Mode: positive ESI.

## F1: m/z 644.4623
big peaks (> 30 %) | 157.1227 [C9H17O2+] 57.0341 [C3H5O+]
mid-size peaks (5–30 %) | 611.5831 426.2208 420.1523 388.9077 196.2045 133.0863 [C6H13O3+] 116.9730 115.0755 [C6H11O2+] 99.0805 [C6H11O+] 97.0653 [C6H9O+] 89.0599 [C4H9O2+] 59.0496 [C3H7O+]
Annotation?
Ion C31H66NO12+, likely [M+NH4]+ of C31H62O12; structure open. Class: Organooxygen compounds. Elutes at 509 s.
Structure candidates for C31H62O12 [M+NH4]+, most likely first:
  C=CCOCC(C)OCC(C)OCC(C)OCC(C)OCC(C)OCC(C)OCCOCCOCCOCCOCCO (in silico), p=0.10
  other, p=0.90

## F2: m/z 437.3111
big peaks (> 30 %) | 157.1226 [C9H17O2+] 57.0341 [C3H5O+]
mid-size peaks (5–30 %) | 115.0757 [C6H11O2+] 99.0806 [C6H11O+] 89.0599 [C4H9O2+] 81.0701 [C6H9+] 59.0497 [C3H7O+]
small peaks (≤ 5 %) | 147.1017 117.0914 [C6H13O2+] 101.0961 97.0646 87.0444
Annotation?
Ion C22H45O8+, likely [M+H]+ of C22H44O8; structure open. Class: Organooxygen compounds. Elutes at 524 s.
Structure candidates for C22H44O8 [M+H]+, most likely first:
  C=CCOCC(C)OCC(C)OCC(C)OCC(C)OCC(C)OCC(O)COC (in silico), p=0.17
  other, p=0.83

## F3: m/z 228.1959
big peaks (> 30 %) | 186.9564 175.1483 [C13H19+ (2 H2O + NH3 lost)] 163.9404 128.9509 109.1013 [C8H13+] 95.0856 [C7H11+] 83.0858 [C6H11+] 81.0701 [C6H9+]
mid-size peaks (5–30 %) | 193.1590 [C13H21O+ (H2O + NH3 lost)] 181.9510 133.1014 [C10H13+ (C3H13NO2 lost)] 105.9348 97.1013 [C7H13+] 67.0547 [C5H7+]
What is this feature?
Ion formula C13H26NO2+; adduct and structure open. Elutes at 528 s.

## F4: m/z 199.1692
big peaks (> 30 %) | 199.1691 [C12H23O2+ (precursor)] 163.1484 [C12H19+ (2 H2O lost)] 158.0032 125.0027 121.1012 [C9H13+ (C3H10O2 lost)] 107.0857 [C8H11+ (C4H12O2 lost)] 106.9921 83.0858 [C6H11+] 81.0701 [C6H9+]
mid-size peaks (5–30 %) | 176.0138 97.1014 [C7H13+] 95.0857 [C7H11+] 93.0699 [C7H9+] 69.0703 [C5H9+]
What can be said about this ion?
Ion formula C12H23O2+; adduct and structure open. Elutes at 540 s.

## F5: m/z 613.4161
big peaks (> 30 %) | 157.1226 [C9H17O2+] 89.0599 [C4H9O2+] 57.0341 [C3H5O+]
mid-size peaks (5–30 %) | 133.0862 [C6H13O3+] 115.0756 [C6H11O2+] 99.0805 [C6H11O+] 81.0701 [C6H9+] 59.0497 [C3H7O+]
small peaks (≤ 5 %) | 479.7563 471.0127 354.1804 159.0737 104.0300 97.0647 [C6H9O+]
Which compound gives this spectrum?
Ion C30H61O12+, likely [M+H]+ of C30H60O12; structure open. Class: Organooxygen compounds. Elutes at 542 s.
Structure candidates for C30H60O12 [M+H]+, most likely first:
  C=CCOCC(C)OCC(C)OCC(C)OCC(C)OCC(C)OCCOCCOCCOCCOCCOCCO (in silico), p=0.14
  CC(O)COC(C)COC(C)COC(C)COC(C)COC(C)COC(C)COC(C)COC(C)COCCC(=O)O, p=0.04
  other, p=0.82

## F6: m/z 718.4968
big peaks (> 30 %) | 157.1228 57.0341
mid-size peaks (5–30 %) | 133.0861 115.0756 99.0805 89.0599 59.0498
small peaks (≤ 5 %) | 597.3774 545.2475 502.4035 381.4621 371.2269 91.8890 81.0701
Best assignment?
Ranked ion formulas (unconfirmed): C34H72NO14+ 0.19. By mass alone: 157.1228 C9H17O2+, 133.0861 C6H13O3+, 115.0756 C6H11O2+, 99.0805 C6H11O+, 89.0599 C4H9O2+, 59.0498 C3H7O+, 57.0341 C3H5O+. Elutes at 547 s.

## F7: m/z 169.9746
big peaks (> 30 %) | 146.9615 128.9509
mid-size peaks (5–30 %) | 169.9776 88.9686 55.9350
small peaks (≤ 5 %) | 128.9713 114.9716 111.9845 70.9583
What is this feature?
Reads as inorganic or metal-containing ion. Elutes at 562 s.

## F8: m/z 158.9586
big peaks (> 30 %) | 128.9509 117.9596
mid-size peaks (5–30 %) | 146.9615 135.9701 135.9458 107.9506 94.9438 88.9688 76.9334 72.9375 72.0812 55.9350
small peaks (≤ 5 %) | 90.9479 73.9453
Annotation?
Reads as inorganic or metal-containing ion. Elutes at 563 s.

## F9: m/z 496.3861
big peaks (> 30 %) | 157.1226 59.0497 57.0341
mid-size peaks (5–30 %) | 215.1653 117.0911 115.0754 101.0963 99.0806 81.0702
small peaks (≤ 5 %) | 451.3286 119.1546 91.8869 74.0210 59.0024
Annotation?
By mass alone: 157.1226 C9H17O2+, 117.0911 C6H13O2+, 115.0754 C6H11O2+, 101.0963 C6H13O+, 99.0806 C6H11O+, 81.0702 C6H9+, 59.0497 C3H7O+, 57.0341 C3H5O+. Elutes at 563 s.

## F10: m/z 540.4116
big peaks (> 30 %) | 157.1226 [C9H17O2+] 57.0341 [C3H5O+]
mid-size peaks (5–30 %) | 215.1654 [C12H23O3+] 117.0916 [C6H13O2+] 115.0755 [C6H11O2+] 101.0970 [C6H13O+] 99.0807 [C6H11O+] 89.0604 [C4H9O2+] 81.0706 [C6H9+] 59.0497 [C3H7O+]
small peaks (≤ 5 %) | 170.1039 131.0057 52.9403
Annotation?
Ion C27H58NO9+, likely [M+NH4]+ of C27H54O9; structure open. Elutes at 564 s.
Structure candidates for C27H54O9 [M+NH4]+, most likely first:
  C=CCOCC(C)OCC(C)OCC(C)OCC(C)OCC(C)OCC(C)OCC(C)OCC(C)O (in silico), p=0.09
  C=CCOC(C)COC(C)COC(C)COC(C)COC(C)COC(C)COC(C)COC(C)CO (in silico), p=0.06
  CCC(C)(C)C(=O)OCCCOCCCOCCCOCCCOCCCOCCCOCCCO, p=0.04
  other, p=0.81

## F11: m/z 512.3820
big peaks (> 30 %) | 157.1227 [C9H17O2+] 57.0341 [C3H5O+]
mid-size peaks (5–30 %) | 215.1650 [C12H23O3+] 184.0736 [C9H12O4+•] 115.0753 [C6H11O2+] 104.1071 99.0807 [C6H11O+] 89.0599 [C4H9O2+] 59.0497 [C3H7O+]
small peaks (≤ 5 %) | 340.2864 117.0910 [C6H13O2+] 101.0965 [C6H13O+] 86.0967 81.0704 [C6H9+]
What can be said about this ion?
Ion C25H54NO9+, likely [M+NH4]+ of C25H50O9; structure open. Class: Organooxygen compounds. Elutes at 568 s.

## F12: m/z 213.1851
big peaks (> 30 %) | 195.1743 [C13H23O+ (H2O lost)] 177.1639 [C13H21+ (2 H2O lost)] 172.1696 135.1169 [C10H15+ (C3H10O2 lost)] 121.1015 107.0858 [C8H11+] 97.1014 [C7H13+] 95.0856 [C7H11+] 93.0703 [C7H9+] 83.0858 [C6H11+] 81.0701 [C6H9+] 69.0703 [C5H9+] 57.0705 [C4H9+] 55.0549 [C4H7+]
What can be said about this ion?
Ion formula C13H25O2+; adduct and structure open. Elutes at 568 s.
Structure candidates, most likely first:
  13-Hydroxytridecanoic acid, O=C(O)CCCCCCCCCCCCO as [M+H-H2O]+, p=0.04
  delta-Tridecalactone, CCCCCCCCC1CCCC(=O)O1 as [M+H]+, p=0.04
  8-hydroxytridecanoic acid, CCCCCC(O)CCCCCCC(=O)O as [M+H-H2O]+, p=0.03
  other, p=0.89

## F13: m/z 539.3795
big peaks (> 30 %) | 157.1225 [C9H17O2+] 57.0341 [C3H5O+]
mid-size peaks (5–30 %) | 133.0858 [C6H13O3+] 115.0754 [C6H11O2+] 99.0806 [C6H11O+] 89.0599 [C4H9O2+] 81.0702 [C6H9+] 59.0497 [C3H7O+]
small peaks (≤ 5 %) | 249.7668 206.8440 191.1286 101.0962 97.0650 [C6H9O+] 91.8892
What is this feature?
Best ion formula, uncertain: C27H55O10+. Elutes at 569 s.
Structure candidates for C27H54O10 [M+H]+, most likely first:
  C=CCOCC(C)OCC(C)OCC(C)OCC(C)OCC(C)OCC(C)OCCOCCOCCO (in silico), p=0.14
  other, p=0.86

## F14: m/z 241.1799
big peaks (> 30 %) | 223.1695 [C14H23O2+ (H2O lost)] 187.1484 [C14H19+ (3 H2O lost)] 147.1170 [C11H15+ (C3H10O3 lost)]
mid-size peaks (5–30 %) | 241.1797 [C14H25O3+ (precursor)] 205.1589 [C14H21O+ (2 H2O lost)] 145.1013 [C11H13+ (C3H12O3 lost)] 131.0857 [C10H11+] 121.1014 [C9H13+] 107.0853 [C8H11+] 105.0697 [C8H9+] 97.0651 [C6H9O+] 95.0856 [C7H11+] 93.0699 [C7H9+] 81.0701 [C6H9+]
What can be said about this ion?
A weak lead: FA 14:2;O, C14H24O3, [M+H]+. Elutes at 571 s.

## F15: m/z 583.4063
big peaks (> 30 %) | 157.1225 [C9H17O2+] 57.0341 [C3H5O+]
mid-size peaks (5–30 %) | 115.0754 [C6H11O2+] 101.0963 [C6H13O+] 99.0806 [C6H11O+] 97.0651 [C6H9O+] 89.0599 [C4H9O2+] 81.0702 [C6H9+] 59.0497 [C3H7O+]
small peaks (≤ 5 %) | 550.4406 294.0232 172.8584 133.0863 87.0442
Best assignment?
Best ion formula, uncertain: C29H59O11+. This ion alone may not settle the call. Elutes at 572 s.

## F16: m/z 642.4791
big peaks (> 30 %) | 157.1227 [C9H17O2+] 59.0497 [C3H7O+] 57.0341 [C3H5O+]
mid-size peaks (5–30 %) | 215.1639 [C12H23O3+] 175.1317 117.0914 [C6H13O2+] 115.0756 [C6H11O2+] 99.0807 [C6H11O+] 89.0599 [C4H9O2+] 87.0444 [C4H7O2+] 81.0701 [C6H9+]
small peaks (≤ 5 %) | 495.7619 159.9728 101.0960 [C6H13O+]
What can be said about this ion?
Ion C32H68NO11+, likely [M+NH4]+ of C32H64O11; structure open. Class: Organooxygen compounds. Elutes at 604 s.
Structure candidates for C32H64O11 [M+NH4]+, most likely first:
  C=COC(C)COC(C)COC(C)COC(C)COC(C)COC(C)COC(C)COC(C)COC(C)COC(C)CO, p=0.15
  C=CCOC(C)COC(C)COC(C)COC(C)COC(C)COC(C)COC(C)COC(C)COC(C)COCCO (in silico), p=0.05
  C=COCC(C)OCC(C)OCC(C)OCC(C)OCC(C)OCC(C)OCC(C)OCC(C)OCC(C)OCC(C)O (in silico), p=0.04
  other, p=0.76

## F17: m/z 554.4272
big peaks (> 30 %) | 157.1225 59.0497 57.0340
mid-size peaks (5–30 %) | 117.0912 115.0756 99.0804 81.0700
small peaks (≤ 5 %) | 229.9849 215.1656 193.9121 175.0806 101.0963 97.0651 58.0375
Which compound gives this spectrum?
Ranked ion formulas (unconfirmed): C28H60NO9+ 0.74. Assuming C28H60NO9+: assigned ions: 157.1225 C9H17O2+, 117.0912 C6H13O2+, 115.0756 C6H11O2+, 101.0963 C6H13O+, 99.0804 C6H11O+, 97.0651 C6H9O+, 81.0700 C6H9+, 59.0497 C3H7O+, 57.0340 C3H5O+. Elutes at 606 s.

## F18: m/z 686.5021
big peaks (> 30 %) | 157.1226 [C9H17O2+] 57.0341 [C3H5O+]
mid-size peaks (5–30 %) | 115.0756 [C6H11O2+] 101.0962 [C6H13O+] 99.0803 [C6H11O+] 89.0599 [C4H9O2+] 81.0702 [C6H9+] 59.0497 [C3H7O+]
small peaks (≤ 5 %) | 310.0689 133.0858 117.0914 [C6H13O2+] 91.8877 87.0443 58.0375
Identity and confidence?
Ion C34H72NO12+, likely [M+NH4]+ of C34H68O12; structure open. Elutes at 607 s.

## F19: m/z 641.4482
big peaks (> 30 %) | 157.1227 [C9H17O2+] 59.0497 [C3H7O+] 57.0341 [C3H5O+]
mid-size peaks (5–30 %) | 157.1345 115.0760 [C6H11O2+] 99.0806 [C6H11O+] 97.0647 [C6H9O+] 91.8880 89.0598 [C4H9O2+] 81.0703 [C6H9+]
small peaks (≤ 5 %) | 523.8389 354.7422 230.8998 115.9413
Identity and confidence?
Best ion formula, uncertain: C32H65O12+. This ion alone may not settle the call. Elutes at 608 s.

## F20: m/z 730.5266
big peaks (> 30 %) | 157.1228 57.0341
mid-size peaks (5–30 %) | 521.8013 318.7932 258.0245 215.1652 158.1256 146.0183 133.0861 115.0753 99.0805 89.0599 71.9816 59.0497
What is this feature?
Ranked ion formulas (unconfirmed): C43H72NO8+ 0.80. If right, neutral C43H71NO8, [M+H]+. Assuming C43H72NO8+: fragments: 258.0245 C9H8NO8+, 215.1652 C12H23O3+, 157.1228 C9H17O2+, 115.0753 C6H11O2+, 99.0805 C6H11O+, 59.0497 C3H7O+, 57.0341 C3H5O+. Elutes at 609 s.

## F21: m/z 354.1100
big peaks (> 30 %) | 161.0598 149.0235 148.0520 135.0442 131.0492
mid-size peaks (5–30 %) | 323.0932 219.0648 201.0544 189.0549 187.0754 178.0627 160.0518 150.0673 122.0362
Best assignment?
Ranked ion formulas (unconfirmed): C17H21ClNO5+ 0.16. Elutes at 629 s.

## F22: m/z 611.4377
big peaks (> 30 %) | 157.1225 [C9H17O2+] 57.0341 [C3H5O+]
mid-size peaks (5–30 %) | 115.0756 [C6H11O2+] 99.0806 [C6H11O+] 59.0497 [C3H7O+]
small peaks (≤ 5 %) | 117.0912 101.0962 97.0649 89.0599 [C4H9O2+] 81.0701 [C6H9+]
What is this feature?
Best ion formula, uncertain: C31H63O11+. This ion alone may not settle the call. Elutes at 631 s.

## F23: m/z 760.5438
big peaks (> 30 %) | 157.1227 [C9H17O2+] 57.0341 [C3H5O+]
mid-size peaks (5–30 %) | 133.0860 [C6H13O3+] 115.0756 [C6H11O2+] 101.0966 [C6H13O+] 99.0806 [C6H11O+] 91.8873 89.0599 [C4H9O2+] 81.0699 [C6H9+] 59.0497 [C3H7O+]
small peaks (≤ 5 %) | 400.7428 328.3398 290.1404 117.0912 [C6H13O2+]
Identity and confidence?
Best ion formula, uncertain: C37H78NO14+. Elutes at 633 s.

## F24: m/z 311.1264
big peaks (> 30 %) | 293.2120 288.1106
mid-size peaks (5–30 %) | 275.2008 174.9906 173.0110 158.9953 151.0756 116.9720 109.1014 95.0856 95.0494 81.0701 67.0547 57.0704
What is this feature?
By mass alone: 109.1014 C8H13+, 95.0856 C7H11+, 95.0494 C6H7O+, 81.0701 C6H9+, 67.0547 C5H7+, 57.0704 C4H9+. Elutes at 642 s.

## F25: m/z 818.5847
big peaks (> 30 %) | 157.1230 [C9H17O2+] 59.0497 [C3H7O+] 57.0340 [C3H5O+]
mid-size peaks (5–30 %) | 133.0861 [C6H13O3+] 115.0755 [C6H11O2+] 101.0962 [C6H13O+] 99.0804 [C6H11O+] 89.0598 [C4H9O2+] 81.0700 [C6H9+]
small peaks (≤ 5 %) | 318.8633 305.0990 174.8157 117.0910 [C6H13O2+] 97.0649 [C6H9O+]
What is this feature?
Best ion formula, uncertain: C40H84NO15+. Elutes at 648 s.

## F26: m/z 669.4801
big peaks (> 30 %) | 157.1226 [C9H17O2+] 57.0341 [C3H5O+]
mid-size peaks (5–30 %) | 117.0911 [C6H13O2+] 115.0755 [C6H11O2+] 99.0805 [C6H11O+] 89.0599 [C4H9O2+] 59.0497 [C3H7O+]
small peaks (≤ 5 %) | 101.0963 97.0649 [C6H9O+] 87.0441 81.0701 [C6H9+] 53.0029
What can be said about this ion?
Best ion formula, uncertain: C34H69O12+. This ion alone may not settle the call. Elutes at 649 s.

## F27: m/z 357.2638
big peaks (> 30 %) | 339.2545 [C20H35O4+ (H2O lost)] 321.2432 [C20H33O3+ (2 H2O lost)] 293.2118 [C18H29O3+ (C2H8O2 lost)] 195.1373 [C12H19O2+] 99.0805 [C6H11O+] 71.0859 [C5H11+] 59.0608
mid-size peaks (5–30 %) | 303.2317 [C20H31O2+ (3 H2O lost)] 155.1071 [C9H15O2+] 109.1014 [C8H13+] 97.0646 [C6H9O+] 95.0856 [C7H11+] 81.0702 [C6H9+] 67.0548 [C5H7+]
Annotation?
Ion C20H37O5+, likely [M+H]+ of C20H36O5; structure open. Elutes at 656 s.

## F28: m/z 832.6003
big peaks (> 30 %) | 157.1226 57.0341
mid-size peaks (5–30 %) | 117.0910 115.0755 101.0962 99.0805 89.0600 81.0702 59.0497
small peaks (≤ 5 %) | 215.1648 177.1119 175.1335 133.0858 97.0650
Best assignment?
By mass alone: 157.1226 C9H17O2+, 117.0910 C6H13O2+, 115.0755 C6H11O2+, 101.0962 C6H13O+, 99.0805 C6H11O+, 89.0600 C4H9O2+, 81.0702 C6H9+, 59.0497 C3H7O+, 57.0341 C3H5O+. Elutes at 661 s.

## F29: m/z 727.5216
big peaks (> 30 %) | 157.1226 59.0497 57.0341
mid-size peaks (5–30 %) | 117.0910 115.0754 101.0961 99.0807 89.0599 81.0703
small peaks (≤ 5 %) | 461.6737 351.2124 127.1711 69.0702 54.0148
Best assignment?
Ranked ion formulas (unconfirmed): C37H75O13+ 0.61; C48H72O3P+ 0.13; C38H71N4O9+ 0.12. If right, neutral C37H74O13, [M+H]+. Assuming C37H75O13+: peaks explained: 157.1226 C9H17O2+, 117.0910 C6H13O2+, 115.0754 C6H11O2+, 101.0961 C6H13O+, 99.0807 C6H11O+, 89.0599 C4H9O2+, 81.0703 C6H9+, 59.0497 C3H7O+, 57.0341 C3H5O+. Elutes at 663 s.

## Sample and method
Acquired on: Q Exactive
Extract: methanol-water 1:1
Material: Buns
Method: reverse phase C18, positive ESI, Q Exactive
Title: Burger ingredients common human diet
